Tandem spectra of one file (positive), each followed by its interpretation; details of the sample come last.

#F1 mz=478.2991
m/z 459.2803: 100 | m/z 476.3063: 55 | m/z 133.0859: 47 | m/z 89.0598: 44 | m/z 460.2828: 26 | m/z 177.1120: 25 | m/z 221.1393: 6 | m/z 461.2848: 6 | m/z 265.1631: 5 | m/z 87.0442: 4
Low-mass fragments fit 89.0598 C4H9O2+. Often a marker: 89.0598 (polyethylene glycol unit); isomers are possible. Eluted at 173 s.

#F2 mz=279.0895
m/z 279.0899: 100 (C14H16ClN2O2+ (precursor)) | m/z 179.0376: 78 (C9H8ClN2+) | m/z 120.0820: 12 | m/z 86.0966: 10 (C5H12N+) | m/z 181.0335: 9 | m/z 261.0764: 7 | m/z 180.0406: 7 | m/z 166.0898: 4 | m/z 126.0449: 4 | m/z 149.0208: 4 | m/z 202.0804: 4 | m/z 168.0604: 4 | m/z 259.1897: 3 | m/z 203.0577: 3 (C8H12ClN2O2+ (C6H4 lost)) | m/z 233.1523: 3
Best ion formula, uncertain: C14H16ClN2O2+. Confidence 0.54. Eluted at 179 s.

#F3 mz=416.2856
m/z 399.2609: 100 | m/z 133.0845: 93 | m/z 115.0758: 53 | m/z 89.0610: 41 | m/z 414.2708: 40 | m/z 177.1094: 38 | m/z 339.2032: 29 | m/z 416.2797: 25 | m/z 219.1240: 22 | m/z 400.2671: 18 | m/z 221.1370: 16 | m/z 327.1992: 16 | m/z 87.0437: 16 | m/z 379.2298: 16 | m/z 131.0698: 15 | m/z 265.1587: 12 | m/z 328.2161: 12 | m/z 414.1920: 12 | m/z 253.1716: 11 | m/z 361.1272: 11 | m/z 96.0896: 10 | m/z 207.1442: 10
Best ion formula, uncertain: C18H42NO9+. A better scan would help confirm this. Eluted at 185 s.

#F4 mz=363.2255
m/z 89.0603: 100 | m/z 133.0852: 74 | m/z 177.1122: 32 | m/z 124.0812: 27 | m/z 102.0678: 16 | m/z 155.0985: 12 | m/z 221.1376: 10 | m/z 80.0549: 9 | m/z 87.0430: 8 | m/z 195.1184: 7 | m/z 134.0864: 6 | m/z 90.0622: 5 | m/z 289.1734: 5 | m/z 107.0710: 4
Low-mass fragments fit 89.0603 C4H9O2+, 87.0430 C4H7O2+. Often a marker: 89.0603 (polyethylene glycol unit); isomers are possible. Eluted at 198 s.

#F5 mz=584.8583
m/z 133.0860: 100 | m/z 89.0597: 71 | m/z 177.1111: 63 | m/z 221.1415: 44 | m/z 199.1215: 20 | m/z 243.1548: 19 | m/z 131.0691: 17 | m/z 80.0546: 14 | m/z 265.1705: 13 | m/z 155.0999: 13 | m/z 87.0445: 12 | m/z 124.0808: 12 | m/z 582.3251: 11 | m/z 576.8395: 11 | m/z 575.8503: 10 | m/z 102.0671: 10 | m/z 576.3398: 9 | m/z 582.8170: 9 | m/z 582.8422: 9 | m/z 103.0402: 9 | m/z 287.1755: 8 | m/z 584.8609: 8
Low-mass fragments fit 89.0597 C4H9O2+, 87.0445 C4H7O2+. Often a marker: 89.0597 (polyethylene glycol unit); isomers are possible. Eluted at 224 s.

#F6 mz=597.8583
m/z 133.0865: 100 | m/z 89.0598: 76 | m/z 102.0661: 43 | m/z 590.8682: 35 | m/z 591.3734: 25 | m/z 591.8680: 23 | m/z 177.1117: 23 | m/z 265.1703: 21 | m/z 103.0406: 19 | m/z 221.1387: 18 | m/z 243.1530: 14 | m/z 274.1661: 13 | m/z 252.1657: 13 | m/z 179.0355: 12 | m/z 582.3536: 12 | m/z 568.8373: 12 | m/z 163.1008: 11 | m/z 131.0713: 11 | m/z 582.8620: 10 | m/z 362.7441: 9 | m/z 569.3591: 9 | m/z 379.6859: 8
Low-mass fragments fit 89.0598 C4H9O2+. Often a marker: 89.0598 (polyethylene glycol unit); isomers are possible. Eluted at 225 s.

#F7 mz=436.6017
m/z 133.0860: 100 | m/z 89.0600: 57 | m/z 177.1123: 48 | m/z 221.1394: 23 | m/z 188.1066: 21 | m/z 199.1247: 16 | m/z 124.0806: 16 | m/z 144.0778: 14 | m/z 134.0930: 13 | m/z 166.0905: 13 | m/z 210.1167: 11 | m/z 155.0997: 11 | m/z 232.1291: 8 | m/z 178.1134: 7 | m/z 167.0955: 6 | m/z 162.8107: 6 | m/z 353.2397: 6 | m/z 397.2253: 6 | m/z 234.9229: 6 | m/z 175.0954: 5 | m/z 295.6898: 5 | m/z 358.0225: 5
Low-mass fragments fit 89.0600 C4H9O2+. Often a marker: 89.0600 (polyethylene glycol unit); isomers are possible. Eluted at 227 s.

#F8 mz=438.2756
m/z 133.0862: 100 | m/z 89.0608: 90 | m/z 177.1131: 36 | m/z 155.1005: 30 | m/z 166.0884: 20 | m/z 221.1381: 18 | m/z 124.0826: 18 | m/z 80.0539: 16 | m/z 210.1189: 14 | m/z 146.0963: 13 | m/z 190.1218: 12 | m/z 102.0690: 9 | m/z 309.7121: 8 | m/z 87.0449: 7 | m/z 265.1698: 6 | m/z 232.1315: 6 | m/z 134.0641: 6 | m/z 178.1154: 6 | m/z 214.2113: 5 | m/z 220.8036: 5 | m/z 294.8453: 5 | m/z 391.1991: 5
Low-mass fragments fit 146.0963 C10H12N+, 87.0449 C4H7O2+. Eluted at 229 s.

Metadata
Organism or sample type: Homo sapiens
Acquired on: maXis
Study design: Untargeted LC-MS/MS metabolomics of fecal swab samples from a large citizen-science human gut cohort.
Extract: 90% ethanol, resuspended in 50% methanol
Material: feces
Clinical group: healthy
Study: AmericanGut3K dataset
Keywords: Fecal
